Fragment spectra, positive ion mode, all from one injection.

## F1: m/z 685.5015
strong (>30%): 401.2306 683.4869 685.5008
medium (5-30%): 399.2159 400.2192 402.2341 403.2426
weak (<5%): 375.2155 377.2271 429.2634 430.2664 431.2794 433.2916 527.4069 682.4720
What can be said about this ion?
Tentative composition C40H70NaO7+. Confidence 0.64. RT = 660 s.
Annotated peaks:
685.5008: C40H70NaO7+ precursor
401.2306: C22H34NaO5+
399.2159: C22H32NaO5+

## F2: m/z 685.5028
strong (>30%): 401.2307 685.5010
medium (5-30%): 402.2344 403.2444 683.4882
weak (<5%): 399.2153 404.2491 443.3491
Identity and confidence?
Tentative composition C40H70NaO7+. Confidence 0.64. RT = 677 s.
Annotated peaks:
685.5010: C40H70NaO7+ precursor
401.2307: C22H34NaO5+
399.2153: C22H32NaO5+

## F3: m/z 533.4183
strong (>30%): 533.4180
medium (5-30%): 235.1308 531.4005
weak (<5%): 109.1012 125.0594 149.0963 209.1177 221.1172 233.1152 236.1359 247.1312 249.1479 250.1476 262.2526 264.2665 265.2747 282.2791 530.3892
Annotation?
Small ions: 149.0963 C10H13O+, 109.1012 C8H13+. RT = 643 s

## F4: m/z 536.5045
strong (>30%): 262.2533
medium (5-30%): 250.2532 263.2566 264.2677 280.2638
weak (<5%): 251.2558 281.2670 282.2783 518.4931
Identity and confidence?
Tentatively the lipid Cer 34:2;O2 (C34H65NO3, [M+H]+). Confidence 0.54. RT = 656 s.
Annotated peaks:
280.2638: C18H34NO+
262.2533: C18H32N+
250.2532: C17H32N+

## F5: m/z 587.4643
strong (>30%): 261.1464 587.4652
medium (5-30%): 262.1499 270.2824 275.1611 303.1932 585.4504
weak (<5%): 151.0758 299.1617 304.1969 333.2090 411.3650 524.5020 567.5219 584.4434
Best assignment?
Tentative composition C35H64NaO5+. Confidence 0.59. RT = 669 s.
Annotated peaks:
587.4652: C35H64NaO5+ precursor
303.1932: C17H28NaO3+
261.1464: C14H22NaO3+
Chance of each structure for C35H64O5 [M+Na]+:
8% CCCCCCCCCCCCCCCCC(O)C1CCC(C(O)CCCCCCCCC2=CC(C)OC2=O)O1
7% CCCCCCCCCCCCCCCCCCC(O)C1CCC(C(O)CCCCCCC2=CC(C)OC2=O)O1
4% CCCCCCCCCCCC(O)C1CCC(C(O)CCCCCCCCCCCCCC2=CC(C)OC2=O)O1
4% CCCCCCCCCCCCCC(O)C1CCC(C(O)CCCCCCCCCCCC2=CC(C)OC2=O)O1
77% none of these

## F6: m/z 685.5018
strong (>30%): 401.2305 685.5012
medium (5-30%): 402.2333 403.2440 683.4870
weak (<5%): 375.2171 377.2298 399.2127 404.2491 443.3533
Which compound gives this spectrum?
Tentative composition C40H70NaO7+. Confidence 0.64. RT = 676 s.
Annotated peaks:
685.5012: C40H70NaO7+ precursor
401.2305: C22H34NaO5+

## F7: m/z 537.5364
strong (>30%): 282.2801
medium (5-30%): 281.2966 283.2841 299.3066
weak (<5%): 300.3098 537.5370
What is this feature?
[M+H]+ of C34H68N2O2; a weak lead is N-[2-(hexadecanoylamino)ethyl]hexadecanamide, CCCCCCCCCCCCCCCC(=O)NCCNC(=O)CCCCCCCCCCCCCCC or something close to it. Likely class: Fatty Acyls. Confidence 0.68. RT = 725 s.
Annotated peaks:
537.5370: C34H69N2O2+ precursor
299.3066: C18H39N2O+
282.2801: C18H36NO+
281.2966: C18H37N2+
Chance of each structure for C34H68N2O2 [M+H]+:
68% N-[2-(hexadecanoylamino)ethyl]hexadecanamide, CCCCCCCCCCCCCCCC(=O)NCCNC(=O)CCCCCCCCCCCCCCC
32% none of these

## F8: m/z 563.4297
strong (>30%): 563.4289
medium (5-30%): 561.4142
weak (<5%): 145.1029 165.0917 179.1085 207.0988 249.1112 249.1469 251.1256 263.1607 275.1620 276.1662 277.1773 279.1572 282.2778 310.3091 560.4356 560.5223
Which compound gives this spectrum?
Small ions: 165.0917 C10H13O2+. RT = 648 s

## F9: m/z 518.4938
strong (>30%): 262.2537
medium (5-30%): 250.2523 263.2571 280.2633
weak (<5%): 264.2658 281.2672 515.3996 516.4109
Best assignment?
Tentatively the lipid Cer 34:2;O2 (C34H65NO3, [M+H-H2O]+). Another ion of the same compound would help confirm this. Confidence 0.58. RT = 655 s.
Annotated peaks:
280.2633: C18H34NO+
262.2537: C18H32N+

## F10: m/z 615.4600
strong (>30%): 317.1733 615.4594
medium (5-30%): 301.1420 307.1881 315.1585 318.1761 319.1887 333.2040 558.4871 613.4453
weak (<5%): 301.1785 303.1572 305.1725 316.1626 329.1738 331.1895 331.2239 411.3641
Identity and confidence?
Tentative composition C36H64NaO6+. Confidence 0.57. RT = 657 s.
Annotated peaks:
615.4594: C36H64NaO6+ precursor
411.3641: C29H47O+
333.2040: C18H30NaO4+
331.2239: C19H32NaO3+
319.1887: C17H28NaO4+
317.1733: C17H26NaO4+
315.1585: C17H24NaO4+
307.1881: C16H28NaO4+
305.1725: C16H26NaO4+
303.1572: C16H24NaO4+
301.1420: C16H22NaO4+
Chance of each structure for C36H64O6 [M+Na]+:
17% CCCCCCCCCCCC=CCCC(O)C(O)CCC(O)C1CCC(CCCCCCCC2=CC(C)OC2=O)O1
9% CCCCCCCCCCC(O)C1CCC(C2CCC(C(O)CCCCCCCCCCCC3=CC(C)OC3=O)O2)O1
8% calamistrin E, CCCCCCCCCC=CCCC(O)C1CCC(C(O)CCCCCCCCCC(O)CCC2=CC(C)OC2=O)O1
6% CCCCCCCCCCC(O)C1CCC(C2CCC(C(O)CCCCCCCCC(O)CC3=CC(C)OC3=O)C2)O1
60% none of these

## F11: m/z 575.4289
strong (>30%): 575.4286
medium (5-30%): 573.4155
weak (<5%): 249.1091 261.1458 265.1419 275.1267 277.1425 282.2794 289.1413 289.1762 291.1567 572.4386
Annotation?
Tentative composition C33H60NaO6+. A better scan would help confirm this. RT = 645 s

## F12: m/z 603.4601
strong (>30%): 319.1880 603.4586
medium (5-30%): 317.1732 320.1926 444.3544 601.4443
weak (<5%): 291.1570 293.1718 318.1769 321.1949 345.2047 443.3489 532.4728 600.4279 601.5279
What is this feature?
Tentative composition C35H64NaO6+. Confidence 0.56. RT = 651 s.
Annotated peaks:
603.4586: C35H64NaO6+ precursor
319.1880: C17H28NaO4+
317.1732: C17H26NaO4+
Chance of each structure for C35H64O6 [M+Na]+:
4% Longifolicin, CCCCCCCCCCCCCCC(O)C1CCC(C(O)CCC(O)CCCCCCCC2=CC(C)OC2=O)O1
4% Murisolin, CCCCCCCCCCCCC(O)C1CCC(C(O)CCCCCCCCCCC(O)CC2=CC(C)OC2=O)O1
3% Corossoline, CCCCCCCCCCCCC(O)C1CCC(C(O)CCCCC(O)CCCCCCCC2=CC(C)OC2=O)O1
89% none of these

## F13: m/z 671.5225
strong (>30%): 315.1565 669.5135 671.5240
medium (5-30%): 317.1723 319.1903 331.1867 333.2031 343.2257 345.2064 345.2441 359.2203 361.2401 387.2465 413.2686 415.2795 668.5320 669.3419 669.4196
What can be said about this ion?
Tentative composition C40H72NaO6+. RT = 754 s

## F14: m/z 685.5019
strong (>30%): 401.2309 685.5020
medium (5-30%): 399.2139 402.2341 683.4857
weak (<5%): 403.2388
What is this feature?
Tentative composition C40H70NaO7+. Confidence 0.64. RT = 662 s.
Annotated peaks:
685.5020: C40H70NaO7+ precursor
401.2309: C22H34NaO5+
399.2139: C22H32NaO5+

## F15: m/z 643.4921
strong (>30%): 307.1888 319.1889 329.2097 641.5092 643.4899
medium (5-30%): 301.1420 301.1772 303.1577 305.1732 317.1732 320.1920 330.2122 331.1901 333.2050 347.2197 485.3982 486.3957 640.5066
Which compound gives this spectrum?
Tentative composition C38H68NaO6+. Confidence 0.51. RT = 699 s.
Annotated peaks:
643.4899: C38H68NaO6+ precursor
347.2197: C19H32NaO4+
333.2050: C18H30NaO4+
331.1901: C20H27O4+
329.2097: C19H30NaO3+
319.1889: C17H28NaO4+
317.1732: C17H26NaO4+
307.1888: C16H28NaO4+
305.1732: C16H26NaO4+
303.1577: C16H24NaO4+
301.1772: C17H26NaO3+
301.1420: C16H22NaO4+

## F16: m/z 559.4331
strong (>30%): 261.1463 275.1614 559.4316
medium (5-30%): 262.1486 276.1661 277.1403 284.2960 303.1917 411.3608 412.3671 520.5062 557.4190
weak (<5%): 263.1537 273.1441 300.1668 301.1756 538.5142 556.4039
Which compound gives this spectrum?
Tentative composition C33H60NaO5+. Confidence 0.60. RT = 640 s.
Annotated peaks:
559.4316: C33H60NaO5+ precursor
411.3608: C27H48NaO+ (C6H12O4 lost)
275.1614: C15H24NaO3+
261.1463: C14H22NaO3+

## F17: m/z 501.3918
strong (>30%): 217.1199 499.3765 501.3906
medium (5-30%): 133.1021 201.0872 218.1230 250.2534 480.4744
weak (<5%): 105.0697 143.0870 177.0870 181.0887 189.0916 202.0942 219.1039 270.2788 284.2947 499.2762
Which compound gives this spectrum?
Tentative composition C30H54NaO4+. Another ion of the same compound would help confirm this. Confidence 0.61. RT = 645 s.
Annotated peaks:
501.3906: C30H54NaO4+ precursor
217.1199: C12H18NaO2+
189.0916: C12H13O2+
133.1021: C10H13+
105.0697: C8H9+

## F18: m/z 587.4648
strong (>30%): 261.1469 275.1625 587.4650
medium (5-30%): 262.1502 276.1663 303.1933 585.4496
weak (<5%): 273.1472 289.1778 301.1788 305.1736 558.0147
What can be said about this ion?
Tentative composition C35H64NaO5+. Likely class: Fatty Acyls. Confidence 0.59. RT = 672 s.
Annotated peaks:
587.4650: C35H64NaO5+ precursor
303.1933: C17H28NaO3+
301.1788: C17H26NaO3+
275.1625: C15H24NaO3+
273.1472: C15H22NaO3+
261.1469: C14H22NaO3+
Chance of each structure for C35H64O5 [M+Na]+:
8% CCCCCCCCCCCCCCCCC(O)C1CCC(C(O)CCCCCCCCC2=CC(C)OC2=O)O1
7% CCCCCCCCCCCCCCCCCCC(O)C1CCC(C(O)CCCCCCC2=CC(C)OC2=O)O1
4% CCCCCCCCCCCC(O)C1CCC(C(O)CCCCCCCCCCCCCC2=CC(C)OC2=O)O1
4% CCCCCCCCCCCCCC(O)C1CCC(C(O)CCCCCCCCCCCC2=CC(C)OC2=O)O1
77% none of these

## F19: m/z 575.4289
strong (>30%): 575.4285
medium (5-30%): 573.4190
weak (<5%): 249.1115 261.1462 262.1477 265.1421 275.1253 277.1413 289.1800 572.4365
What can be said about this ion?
Tentative composition C33H60NaO6+. A better scan would help confirm this. Confidence 0.67. RT = 646 s.
Annotated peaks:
575.4285: C33H60NaO6+ precursor
289.1800: C18H25O3+
277.1413: C14H22NaO4+
275.1253: C14H20NaO4+
265.1421: C13H22NaO4+
261.1462: C14H22NaO3+

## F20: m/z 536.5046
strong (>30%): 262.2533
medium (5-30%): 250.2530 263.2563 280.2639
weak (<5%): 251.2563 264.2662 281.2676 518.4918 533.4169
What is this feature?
Tentatively the lipid Cer 34:2;O2 (C34H65NO3, [M+H]+). Confidence 0.54. RT = 655 s.
Annotated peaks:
280.2639: C18H34NO+
262.2533: C18H32N+
250.2530: C17H32N+

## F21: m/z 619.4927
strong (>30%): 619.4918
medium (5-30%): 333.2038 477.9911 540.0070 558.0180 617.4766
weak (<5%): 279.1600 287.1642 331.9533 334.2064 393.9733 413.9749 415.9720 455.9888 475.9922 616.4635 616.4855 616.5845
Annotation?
Tentative composition C36H68NaO6+. The call may need more than this one scan. RT = 721 s

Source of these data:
Organism or sample type: Homo sapiens
MS platform: maXis
Study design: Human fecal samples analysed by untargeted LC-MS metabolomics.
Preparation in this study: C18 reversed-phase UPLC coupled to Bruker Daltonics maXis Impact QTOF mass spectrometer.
Sample: method: C18 reversed-phase UPLC, Bruker maXis Impact QTOF; material: feces
Dataset: ONR - Human- QTOF
Repository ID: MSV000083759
